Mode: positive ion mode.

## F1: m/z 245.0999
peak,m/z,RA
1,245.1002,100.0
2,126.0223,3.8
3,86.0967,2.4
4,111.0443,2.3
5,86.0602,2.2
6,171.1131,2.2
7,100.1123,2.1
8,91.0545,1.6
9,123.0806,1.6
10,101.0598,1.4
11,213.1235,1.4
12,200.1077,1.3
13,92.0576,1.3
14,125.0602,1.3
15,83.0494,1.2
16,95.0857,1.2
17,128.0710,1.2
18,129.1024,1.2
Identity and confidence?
Low-mass fragments fit 171.1131 C8H15N2O2+, 129.1024 C6H13N2O+, 128.0710 C6H10NO2+, 101.0598 C5H9O2+, 95.0857 C7H11+, 91.0545 C7H7+, 86.0967 C5H12N+, 86.0602 C4H8NO+, 83.0494 C5H7O+. RT = 2.8 min

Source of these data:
Source given for the study: environmental samples
Acquired on: Q Exactive
Setting: coral reef, Moorea
Extract: solid-phase extraction (PPL)
Material: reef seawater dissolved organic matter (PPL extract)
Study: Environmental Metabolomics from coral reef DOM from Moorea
